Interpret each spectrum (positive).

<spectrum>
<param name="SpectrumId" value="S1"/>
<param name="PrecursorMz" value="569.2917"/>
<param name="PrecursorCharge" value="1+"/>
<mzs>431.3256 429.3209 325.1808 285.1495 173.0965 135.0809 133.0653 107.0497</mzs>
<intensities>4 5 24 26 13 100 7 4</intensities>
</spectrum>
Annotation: [M+H]+ of C36H40O6; a weak lead is CC(C)(c1ccc(O)cc1)c1ccc(OCC(O)COc2ccc(C(C)(C)c3ccc(OCC4CO4)cc3)cc2)cc1 or something close to it. Confidence 0.51. RT = 5.4 min.
Structure candidates for C36H40O6 [M+H]+, most likely first: 0.30 CC1(C)c2ccc(cc2)OCC(O)COc2ccc(cc2)C(C)(C)c2ccc(cc2)OCC(O)COc2ccc1cc2 | 0.25 CC(C)(c1ccc(O)cc1)c1ccc(OCC(O)COc2ccc(C(C)(C)c3ccc(OCC4CO4)cc3)cc2)cc1 | 0.45 other
Peak assignments: 325.1808 C21H25O3+ | 285.1495 C18H21O3+ | 173.0965 C12H13O+ | 135.0809 C9H11O+ | 133.0653 C9H9O+

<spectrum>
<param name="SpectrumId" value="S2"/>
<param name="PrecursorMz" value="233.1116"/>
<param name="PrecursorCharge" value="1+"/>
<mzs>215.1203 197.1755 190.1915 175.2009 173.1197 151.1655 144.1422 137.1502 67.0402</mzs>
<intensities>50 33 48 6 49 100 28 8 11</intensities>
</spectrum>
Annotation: The ion is C13H17N2S+. This scan alone may not settle the call. Some main peaks are unassigned, so the spectrum may be mixed. RT = 5.5 min

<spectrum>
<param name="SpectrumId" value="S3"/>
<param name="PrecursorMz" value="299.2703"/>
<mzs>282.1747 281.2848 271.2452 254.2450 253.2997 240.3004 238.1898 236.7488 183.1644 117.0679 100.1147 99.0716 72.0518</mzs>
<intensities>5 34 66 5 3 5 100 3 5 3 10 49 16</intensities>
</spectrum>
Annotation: Best ion formula, uncertain: C17H35N2O2+. This scan alone may not settle the call. Some main peaks are unassigned, so the spectrum may be mixed. RT = 5.6 min

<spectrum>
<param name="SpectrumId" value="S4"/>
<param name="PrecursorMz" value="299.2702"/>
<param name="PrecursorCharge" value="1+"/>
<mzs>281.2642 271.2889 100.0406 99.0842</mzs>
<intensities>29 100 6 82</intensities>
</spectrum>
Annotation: The ion is C17H35N2O2+. This scan alone may not settle the call. Some main peaks are unassigned, so the spectrum may be mixed. RT = 5.9 min

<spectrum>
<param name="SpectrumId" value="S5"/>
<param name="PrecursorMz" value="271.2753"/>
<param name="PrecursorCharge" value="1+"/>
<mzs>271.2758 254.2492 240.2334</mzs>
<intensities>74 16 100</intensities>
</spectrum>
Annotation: [M+H]+ of C16H34N2O; a weak lead is N-[3-(methylamino)propyl]dodecanamide, CCCCCCCCCCCC(=O)NCCCNC or something close to it. Confidence 0.67. RT = 5.9 min.
Structure candidates for C16H34N2O [M+H]+, most likely first: 0.67 N-[3-(methylamino)propyl]dodecanamide, CCCCCCCCCCCC(=O)NCCCNC | 0.33 other
Peak assignments: 271.2758 C16H35N2O+ precursor | 254.2492 C16H32NO+ (NH3 lost) | 240.2334 C15H30NO+ (CH5N lost)

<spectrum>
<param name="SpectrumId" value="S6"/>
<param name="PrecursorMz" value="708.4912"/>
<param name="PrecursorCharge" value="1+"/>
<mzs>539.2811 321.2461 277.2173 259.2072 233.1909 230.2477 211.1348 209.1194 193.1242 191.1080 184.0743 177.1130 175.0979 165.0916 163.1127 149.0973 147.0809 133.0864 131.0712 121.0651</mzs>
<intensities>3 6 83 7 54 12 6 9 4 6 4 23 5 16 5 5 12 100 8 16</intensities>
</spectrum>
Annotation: Ion C36H70NO12+, likely [M+NH4]+ of C36H66O12; structure open. Confidence 0.89. RT = 5.9 min.
Structure candidates for C36H66O12 [M+NH4]+, most likely first: 0.44 Octoxynol-11, CC(C)(C)CC(C)(C)c1ccc(OCCOCCOCCOCCOCCOCCOCCOCCOCCOCCOCCO)cc1 | 0.20 CCCCCCCCc1ccc(OCCOCCOCCOCCOCCOCCOCCOCCOCCOCCOCCO)cc1 | 0.36 other
Peak assignments: 277.2173 C18H29O2+ | 259.2072 C18H27O+ | 233.1909 C16H25O+ | 230.2477 C14H32NO+ | 191.1080 C12H15O2+ | 177.1130 C8H17O4+ | 175.0979 C8H15O4+ | 165.0916 C10H13O2+ | 163.1127 C11H15O+ | 149.0973 C10H13O+ | 147.0809 C10H11O+ | 133.0864 C6H13O3+ | 131.0712 C6H11O3+ | 121.0651 C8H9O+

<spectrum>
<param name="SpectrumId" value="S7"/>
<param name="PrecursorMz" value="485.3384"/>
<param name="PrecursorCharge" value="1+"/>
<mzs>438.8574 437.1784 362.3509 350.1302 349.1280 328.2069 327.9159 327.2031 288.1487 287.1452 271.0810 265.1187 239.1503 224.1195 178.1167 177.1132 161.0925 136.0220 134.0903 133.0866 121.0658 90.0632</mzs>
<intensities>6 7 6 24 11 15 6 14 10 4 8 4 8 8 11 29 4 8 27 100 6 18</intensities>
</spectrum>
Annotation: Best ion formula, uncertain: C29H45N2O4+. This scan alone may not settle the call. Confidence 0.75. RT = 6.0 min.
Peak assignments: 265.1187 C13H17N2O4+ | 161.0925 C6H13N2O3+ | 121.0658 C8H9O+

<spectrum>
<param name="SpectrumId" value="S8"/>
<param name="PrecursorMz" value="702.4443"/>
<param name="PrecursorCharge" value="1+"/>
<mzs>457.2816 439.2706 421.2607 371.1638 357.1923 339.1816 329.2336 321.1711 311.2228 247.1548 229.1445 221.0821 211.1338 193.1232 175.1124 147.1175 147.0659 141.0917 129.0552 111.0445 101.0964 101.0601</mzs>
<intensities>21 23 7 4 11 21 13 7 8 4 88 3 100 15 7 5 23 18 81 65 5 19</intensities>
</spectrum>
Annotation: Ion C36H64NO12+, likely [M+NH4]+ of C36H60O12; structure open. Confidence 0.77. RT = 6.1 min.
Peak assignments: 457.2816 C24H41O8+ | 439.2706 C24H39O7+ | 421.2607 C24H37O6+ | 357.1923 C18H29O7+ | 339.1816 C18H27O6+ | 329.2336 C18H33O5+ | 321.1711 C18H25O5+ | 311.2228 C18H31O4+ | 229.1445 C12H21O4+ | 211.1338 C12H19O3+ | 193.1232 C12H17O2+ | 175.1124 C12H15O+ | 147.1175 C11H15+ | 147.0659 C6H11O4+ | 141.0917 C8H13O2+ | 129.0552 C6H9O3+ | 111.0445 C6H7O2+ | 101.0964 C6H13O+ | 101.0601 C5H9O2+

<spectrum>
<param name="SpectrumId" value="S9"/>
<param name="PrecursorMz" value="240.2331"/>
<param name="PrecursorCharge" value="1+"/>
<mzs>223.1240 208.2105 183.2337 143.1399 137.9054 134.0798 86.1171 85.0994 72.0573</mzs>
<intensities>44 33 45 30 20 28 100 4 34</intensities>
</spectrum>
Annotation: Best ion formula, uncertain: C15H30NO+. This scan alone may not settle the call. Some main peaks are unassigned, so the spectrum may be mixed. RT = 6.1 min

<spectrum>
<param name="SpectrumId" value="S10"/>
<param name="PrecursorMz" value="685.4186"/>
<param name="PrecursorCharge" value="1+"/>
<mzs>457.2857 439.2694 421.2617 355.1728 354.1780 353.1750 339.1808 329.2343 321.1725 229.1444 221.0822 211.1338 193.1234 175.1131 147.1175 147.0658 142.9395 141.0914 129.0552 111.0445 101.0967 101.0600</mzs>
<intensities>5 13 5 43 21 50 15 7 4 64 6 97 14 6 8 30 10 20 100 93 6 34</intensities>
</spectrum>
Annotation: Best ion formula, uncertain: C36H61O12+. Confidence 0.77. RT = 6.2 min.
Structure candidates for C36H60O12 [M+H]+, most likely first: 0.13 O=C1CCCCC(=O)OCCCCCCOC(=O)CCCCC(=O)OCCCCCCOC(=O)CCCCC(=O)OCCCCCCO1 (in silico) | 0.87 other
Peak assignments: 439.2694 C24H39O7+ | 353.1750 C22H25O4+ | 339.1808 C18H27O6+ | 329.2343 C18H33O5+ | 229.1444 C12H21O4+ | 221.0822 C12H13O4+ | 211.1338 C12H19O3+ | 193.1234 C12H17O2+ | 175.1131 C12H15O+ | 147.1175 C11H15+ | 147.0658 C6H11O4+ | 141.0914 C8H13O2+ | 129.0552 C6H9O3+ | 111.0445 C6H7O2+ | 101.0967 C6H13O+ | 101.0600 C5H9O2+

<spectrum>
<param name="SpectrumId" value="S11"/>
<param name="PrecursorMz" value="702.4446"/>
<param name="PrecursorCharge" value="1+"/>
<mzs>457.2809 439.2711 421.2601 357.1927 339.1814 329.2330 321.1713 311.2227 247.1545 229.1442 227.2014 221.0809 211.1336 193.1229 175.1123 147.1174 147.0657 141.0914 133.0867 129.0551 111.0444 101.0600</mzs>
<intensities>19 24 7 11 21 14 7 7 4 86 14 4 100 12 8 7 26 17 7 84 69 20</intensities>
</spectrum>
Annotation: Ion C36H64NO12+, likely [M+NH4]+ of C36H60O12; structure open. Confidence 0.77. RT = 6.2 min.
Peak assignments: 457.2809 C24H41O8+ | 439.2711 C24H39O7+ | 421.2601 C24H37O6+ | 357.1927 C18H29O7+ | 339.1814 C18H27O6+ | 329.2330 C18H33O5+ | 321.1713 C18H25O5+ | 311.2227 C18H31O4+ | 247.1545 C12H23O5+ | 229.1442 C12H21O4+ | 227.2014 C14H27O2+ | 221.0809 C12H13O4+ | 211.1336 C12H19O3+ | 193.1229 C12H17O2+ | 175.1123 C12H15O+ | 147.1174 C11H15+ | 147.0657 C6H11O4+ | 141.0914 C8H13O2+ | 133.0867 C6H13O3+ | 129.0551 C6H9O3+ | 111.0444 C6H7O2+ | 101.0600 C5H9O2+

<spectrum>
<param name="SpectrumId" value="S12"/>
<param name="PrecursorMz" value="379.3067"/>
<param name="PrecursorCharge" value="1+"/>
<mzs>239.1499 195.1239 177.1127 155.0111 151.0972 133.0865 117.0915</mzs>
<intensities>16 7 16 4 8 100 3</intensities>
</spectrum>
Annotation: [M+H]+ of C20H42O6; a weak lead is 2-[2-[2-[2-(2-decoxyethoxy)ethoxy]ethoxy]ethoxy]ethanol, CCCCCCCCCCOCCOCCOCCOCCOCCO or something close to it. Likely class: Organooxygen compounds. Confidence 0.58. RT = 6.4 min.
Structure candidates for C20H42O6 [M+H]+, most likely first: 0.58 2-[2-[2-[2-(2-decoxyethoxy)ethoxy]ethoxy]ethoxy]ethanol, CCCCCCCCCCOCCOCCOCCOCCOCCO | 0.03 CCCCCCC(C)CCOCCOCCOCCOCCOCCO | 0.03 CCCCCC(C)CCCOCCOCCOCCOCCOCCO | 0.36 other
Peak assignments: 239.1499 C10H23O6+ (C10H20 lost) | 195.1239 C8H19O5+ (C12H24O lost) | 177.1127 C8H17O4+ | 151.0972 C6H15O4+ | 133.0865 C6H13O3+

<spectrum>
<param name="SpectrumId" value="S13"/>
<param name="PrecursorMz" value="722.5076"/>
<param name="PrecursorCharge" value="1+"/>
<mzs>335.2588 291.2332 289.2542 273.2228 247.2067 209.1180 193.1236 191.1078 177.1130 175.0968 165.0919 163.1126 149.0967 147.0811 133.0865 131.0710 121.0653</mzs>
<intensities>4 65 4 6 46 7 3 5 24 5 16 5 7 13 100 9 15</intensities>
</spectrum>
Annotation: [M+NH4]+ of C37H68O12; a weak lead is CCCCCCCCCc1ccc(OCCOCCOCCOCCOCCOCCOCCOCCOCCOCCOCCO)cc1 or something close to it. Likely class: Phenol ethers. Confidence 0.53. RT = 6.4 min.
Structure candidates for C37H68O12 [M+NH4]+, most likely first: 0.39 CCCCCCCCCc1ccc(OCCOCCOCCOCCOCCOCCOCCOCCOCCOCCOCCO)cc1 | 0.05 CCCCCCC(C)(C)c1ccc(OCCOCCOCCOCCOCCOCCOCCOCCOCCOCCOCCO)cc1 | 0.05 CCC(C)CCC(CC)c1ccc(OCCOCCOCCOCCOCCOCCOCCOCCOCCOCCOCCO)cc1 | 0.04 CCCCCC(C)(CC)c1ccc(OCCOCCOCCOCCOCCOCCOCCOCCOCCOCCOCCO)cc1 | 0.47 other
Peak assignments: 335.2588 C21H35O3+ | 291.2332 C19H31O2+ | 273.2228 C19H29O+ | 247.2067 C17H27O+ | 209.1180 C12H17O3+ | 191.1078 C12H15O2+ | 177.1130 C8H17O4+ | 175.0968 C8H15O4+ | 165.0919 C10H13O2+ | 163.1126 C11H15O+ | 149.0967 C10H13O+ | 147.0811 C10H11O+ | 133.0865 C6H13O3+ | 131.0710 C6H11O3+ | 121.0653 C8H9O+

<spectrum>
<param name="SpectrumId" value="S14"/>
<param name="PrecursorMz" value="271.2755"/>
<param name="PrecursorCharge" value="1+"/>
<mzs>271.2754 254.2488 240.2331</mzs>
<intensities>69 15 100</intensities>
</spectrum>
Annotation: [M+H]+ of C16H34N2O; a weak lead is N-[3-(methylamino)propyl]dodecanamide, CCCCCCCCCCCC(=O)NCCCNC or something close to it. Confidence 0.67. RT = 6.4 min.
Structure candidates for C16H34N2O [M+H]+, most likely first: 0.67 N-[3-(methylamino)propyl]dodecanamide, CCCCCCCCCCCC(=O)NCCCNC | 0.33 other
Peak assignments: 271.2754 C16H35N2O+ precursor | 254.2488 C16H32NO+ (NH3 lost) | 240.2331 C15H30NO+ (CH5N lost)

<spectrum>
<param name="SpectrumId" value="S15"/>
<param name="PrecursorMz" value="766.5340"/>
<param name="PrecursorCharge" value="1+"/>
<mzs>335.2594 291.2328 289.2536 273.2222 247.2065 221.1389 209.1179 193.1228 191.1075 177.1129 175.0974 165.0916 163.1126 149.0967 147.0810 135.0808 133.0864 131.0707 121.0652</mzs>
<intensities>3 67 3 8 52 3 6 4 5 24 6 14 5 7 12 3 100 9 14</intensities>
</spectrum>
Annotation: [M+NH4]+ of C39H72O13; a weak lead is CCCCCCCCCc1ccc(OCCOCCOCCOCCOCCOCCOCCOCCOCCOCCOCCOCCO)cc1 or something close to it. Likely class: Phenol ethers. Confidence 0.53. RT = 6.5 min.
Structure candidates for C39H72O13 [M+NH4]+, most likely first: 0.36 CCCCCCCCCc1ccc(OCCOCCOCCOCCOCCOCCOCCOCCOCCOCCOCCOCCO)cc1 | 0.04 CCC(C)CCC(CC)c1ccc(OCCOCCOCCOCCOCCOCCOCCOCCOCCOCCOCCOCCO)cc1 | 0.03 CCCCCCC(C)(C)c1ccc(OCCOCCOCCOCCOCCOCCOCCOCCOCCOCCOCCOCCO)cc1 | 0.57 other
Peak assignments: 291.2328 C19H31O2+ | 273.2222 C19H29O+ | 247.2065 C17H27O+ | 209.1179 C12H17O3+ | 191.1075 C12H15O2+ | 177.1129 C8H17O4+ | 175.0974 C8H15O4+ | 165.0916 C10H13O2+ | 163.1126 C11H15O+ | 149.0967 C10H13O+ | 147.0810 C10H11O+ | 133.0864 C6H13O3+ | 131.0707 C6H11O3+ | 121.0652 C8H9O+

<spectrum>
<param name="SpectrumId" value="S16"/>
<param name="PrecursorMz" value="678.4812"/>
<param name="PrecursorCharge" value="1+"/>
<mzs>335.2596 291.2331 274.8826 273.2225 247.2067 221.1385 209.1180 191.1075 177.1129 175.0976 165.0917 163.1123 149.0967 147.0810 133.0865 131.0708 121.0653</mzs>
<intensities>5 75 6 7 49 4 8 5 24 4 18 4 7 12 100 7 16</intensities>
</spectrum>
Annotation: [M+NH4]+ of C35H64O11; a weak lead is CCCCCCCCCc1ccc(OCCOCCOCCOCCOCCOCCOCCOCCOCCOCCO)cc1 or something close to it. Likely class: Phenol ethers. Confidence 0.53. RT = 6.5 min.
Structure candidates for C35H64O11 [M+NH4]+, most likely first: 0.34 CCCCCCCCCc1ccc(OCCOCCOCCOCCOCCOCCOCCOCCOCCOCCO)cc1 | 0.06 CC(C)CC(C)CC(C)c1ccc(OCCOCCOCCOCCOCCOCCOCCOCCOCCOCCO)cc1 | 0.06 CCC(C)CCC(CC)c1ccc(OCCOCCOCCOCCOCCOCCOCCOCCOCCOCCO)cc1 | 0.04 CCCCCCC(C)(C)c1ccc(OCCOCCOCCOCCOCCOCCOCCOCCOCCOCCO)cc1 | 0.03 CC(C)CCCCCCc1ccc(OCCOCCOCCOCCOCCOCCOCCOCCOCCOCCO)cc1 | 0.47 other
Peak assignments: 335.2596 C21H35O3+ | 291.2331 C19H31O2+ | 273.2225 C19H29O+ | 247.2067 C17H27O+ | 209.1180 C12H17O3+ | 191.1075 C12H15O2+ | 177.1129 C8H17O4+ | 165.0917 C10H13O2+ | 149.0967 C10H13O+ | 147.0810 C10H11O+ | 133.0865 C6H13O3+ | 131.0708 C6H11O3+ | 121.0653 C8H9O+

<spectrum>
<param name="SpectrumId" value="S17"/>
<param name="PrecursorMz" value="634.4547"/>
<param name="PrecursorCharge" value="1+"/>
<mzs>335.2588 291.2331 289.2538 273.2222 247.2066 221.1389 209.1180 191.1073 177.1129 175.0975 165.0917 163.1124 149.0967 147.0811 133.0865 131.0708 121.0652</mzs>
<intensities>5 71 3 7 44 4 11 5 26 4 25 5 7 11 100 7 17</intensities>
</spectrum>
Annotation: [M+NH4]+ of C33H60O10; best candidate, uncertain: Nonoxynol-9, CCCCCCCCCc1ccc(OCCOCCOCCOCCOCCOCCOCCOCCOCCO)cc1. Confidence 0.52. RT = 6.6 min.
Structure candidates for C33H60O10 [M+NH4]+, most likely first: 0.52 Nonoxynol-9, CCCCCCCCCc1ccc(OCCOCCOCCOCCOCCOCCOCCOCCOCCO)cc1 | 0.07 CCC(C)CCC(CC)c1ccc(OCCOCCOCCOCCOCCOCCOCCOCCOCCO)cc1 | 0.06 CCC(C)CC(C)(CC)c1ccc(OCCOCCOCCOCCOCCOCCOCCOCCOCCO)cc1 | 0.05 CCCCCCC(C)(C)c1ccc(OCCOCCOCCOCCOCCOCCOCCOCCOCCO)cc1 | 0.30 other
Peak assignments: 335.2588 C21H35O3+ | 291.2331 C19H31O2+ | 273.2222 C19H29O+ | 247.2066 C17H27O+ | 221.1389 C10H21O5+ | 209.1180 C12H17O3+ | 191.1073 C12H15O2+ | 177.1129 C8H17O4+ | 165.0917 C10H13O2+ | 163.1124 C11H15O+ | 149.0967 C10H13O+ | 147.0811 C10H11O+ | 133.0865 C6H13O3+ | 131.0708 C6H11O3+ | 121.0652 C8H9O+

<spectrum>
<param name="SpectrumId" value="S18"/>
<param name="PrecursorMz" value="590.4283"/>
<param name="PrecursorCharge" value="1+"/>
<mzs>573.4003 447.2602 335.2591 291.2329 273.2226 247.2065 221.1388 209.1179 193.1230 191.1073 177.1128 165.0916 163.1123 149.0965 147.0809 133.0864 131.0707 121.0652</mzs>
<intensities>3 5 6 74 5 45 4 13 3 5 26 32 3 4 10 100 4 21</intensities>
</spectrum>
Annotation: [M+NH4]+ of C31H56O9; a weak lead is CCCCCCCCCc1ccc(OCCOCCOCCOCCOCCOCCOCCOCCO)cc1 or something close to it. Confidence 0.52. RT = 6.8 min.
Structure candidates for C31H56O9 [M+NH4]+, most likely first: 0.32 CCCCCCCCCc1ccc(OCCOCCOCCOCCOCCOCCOCCOCCO)cc1 | 0.06 CCCCCCC(C)(C)c1ccc(OCCOCCOCCOCCOCCOCCOCCOCCO)cc1 | 0.04 CCC(C)CCC(CC)c1ccc(OCCOCCOCCOCCOCCOCCOCCOCCO)cc1 | 0.04 CCCCC(CCCC)c1ccc(OCCOCCOCCOCCOCCOCCOCCOCCO)cc1 | 0.03 CCCCCC(C)(CC)c1ccc(OCCOCCOCCOCCOCCOCCOCCOCCO)cc1 | 0.51 other
Peak assignments: 447.2602 C22H39O9+ (C9H21N lost) | 291.2329 C19H31O2+ | 273.2226 C19H29O+ | 247.2065 C17H27O+ | 209.1179 C12H17O3+ | 191.1073 C12H15O2+ | 165.0916 C10H13O2+ | 149.0965 C10H13O+ | 147.0809 C10H11O+ | 131.0707 C6H11O3+ | 121.0652 C8H9O+

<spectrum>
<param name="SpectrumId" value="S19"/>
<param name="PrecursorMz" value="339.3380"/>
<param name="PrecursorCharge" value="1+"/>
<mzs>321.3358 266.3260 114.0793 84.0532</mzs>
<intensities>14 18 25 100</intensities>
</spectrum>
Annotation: Best ion formula, uncertain: C21H43N2O+. This scan alone may not settle the call. Some main peaks are unassigned, so the spectrum may be mixed. RT = 6.9 min

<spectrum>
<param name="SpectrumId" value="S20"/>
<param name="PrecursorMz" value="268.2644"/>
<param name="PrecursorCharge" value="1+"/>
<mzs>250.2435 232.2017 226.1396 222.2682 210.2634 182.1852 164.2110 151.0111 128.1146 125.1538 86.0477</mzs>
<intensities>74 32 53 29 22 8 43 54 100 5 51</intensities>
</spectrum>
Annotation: Best ion formula, uncertain: C17H34NO+. This scan alone may not settle the call. Some main peaks are unassigned, so the spectrum may be mixed. RT = 7.0 min

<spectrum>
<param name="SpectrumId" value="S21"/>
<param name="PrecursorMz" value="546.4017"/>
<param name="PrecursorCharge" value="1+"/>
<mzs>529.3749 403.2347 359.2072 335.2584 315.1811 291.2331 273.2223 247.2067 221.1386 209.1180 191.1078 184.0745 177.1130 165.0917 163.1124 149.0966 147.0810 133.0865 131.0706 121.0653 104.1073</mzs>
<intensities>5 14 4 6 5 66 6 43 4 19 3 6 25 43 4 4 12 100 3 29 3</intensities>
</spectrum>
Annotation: [M+NH4]+ of C29H52O8; a weak lead is CCCCCCCCCc1ccc(OCCOCCOCCOCCOCCOCCOCCO)cc1 or something close to it. Confidence 0.51. RT = 7.0 min.
Structure candidates for C29H52O8 [M+NH4]+, most likely first: 0.21 CCCCCCCCCc1ccc(OCCOCCOCCOCCOCCOCCOCCO)cc1 | 0.17 CCCCCCC(C)(C)c1ccc(OCCOCCOCCOCCOCCOCCOCCO)cc1 | 0.62 other
Peak assignments: 529.3749 C29H53O8+ (NH3 lost) | 403.2347 C20H35O8+ (C9H21N lost) | 315.1811 C16H27O6+ | 291.2331 C19H31O2+ | 273.2223 C19H29O+ | 247.2067 C17H27O+ | 209.1180 C12H17O3+ | 165.0917 C10H13O2+ | 149.0966 C10H13O+ | 147.0810 C10H11O+ | 121.0653 C8H9O+

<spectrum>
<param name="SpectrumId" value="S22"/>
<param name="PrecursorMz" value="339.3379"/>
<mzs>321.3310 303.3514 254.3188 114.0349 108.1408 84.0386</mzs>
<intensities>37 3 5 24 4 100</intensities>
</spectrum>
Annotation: Best ion formula, uncertain: C21H43N2O+. This scan alone may not settle the call. Some main peaks are unassigned, so the spectrum may be mixed. RT = 7.1 min

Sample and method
Source: Homo sapiens
Acquired on: LTQ Orbitrap Velos
Sample metadata: time: 48 h; strain: HEK293T; treatment: GFP plasmid; material: cells
Study: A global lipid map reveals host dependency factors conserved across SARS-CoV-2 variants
